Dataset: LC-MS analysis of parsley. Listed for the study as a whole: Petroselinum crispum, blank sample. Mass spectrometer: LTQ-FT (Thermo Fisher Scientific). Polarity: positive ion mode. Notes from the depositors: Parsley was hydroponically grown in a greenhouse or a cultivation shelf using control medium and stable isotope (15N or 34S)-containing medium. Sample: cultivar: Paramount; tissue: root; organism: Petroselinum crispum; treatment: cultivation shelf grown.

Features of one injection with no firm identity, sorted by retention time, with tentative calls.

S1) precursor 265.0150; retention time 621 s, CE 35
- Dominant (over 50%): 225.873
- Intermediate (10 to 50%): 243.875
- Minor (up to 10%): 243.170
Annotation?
Reads as inorganic or metal-containing ion. A better scan would help confirm this.

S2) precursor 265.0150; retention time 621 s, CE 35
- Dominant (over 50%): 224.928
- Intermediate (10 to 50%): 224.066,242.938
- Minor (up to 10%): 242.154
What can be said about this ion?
Reads as inorganic or metal-containing ion.

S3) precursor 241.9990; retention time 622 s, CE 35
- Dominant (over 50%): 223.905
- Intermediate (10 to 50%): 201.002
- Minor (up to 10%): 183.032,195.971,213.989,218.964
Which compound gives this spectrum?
Reads as inorganic or metal-containing ion. A better scan would help confirm this.

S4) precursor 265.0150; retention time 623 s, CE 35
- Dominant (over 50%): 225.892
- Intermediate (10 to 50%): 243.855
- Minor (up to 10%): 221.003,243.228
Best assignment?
Reads as inorganic or metal-containing ion.

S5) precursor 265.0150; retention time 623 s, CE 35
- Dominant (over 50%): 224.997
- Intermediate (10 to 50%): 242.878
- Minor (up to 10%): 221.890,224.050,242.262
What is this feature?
Reads as inorganic or metal-containing ion. A better scan would help confirm this.

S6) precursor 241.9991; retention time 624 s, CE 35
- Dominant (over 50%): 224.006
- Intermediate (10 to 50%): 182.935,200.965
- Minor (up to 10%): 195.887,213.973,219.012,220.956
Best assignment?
Reads as inorganic or metal-containing ion. A better scan would help confirm this. The spectrum may be mixed.

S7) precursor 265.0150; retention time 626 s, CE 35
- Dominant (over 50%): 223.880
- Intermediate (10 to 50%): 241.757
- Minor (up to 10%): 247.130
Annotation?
Reads as inorganic or metal-containing ion. A better scan would help confirm this.

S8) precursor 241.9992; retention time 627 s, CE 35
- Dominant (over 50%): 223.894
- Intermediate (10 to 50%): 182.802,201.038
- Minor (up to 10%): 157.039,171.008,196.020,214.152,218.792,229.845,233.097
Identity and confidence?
Reads as inorganic or metal-containing ion. A better scan would help confirm this.
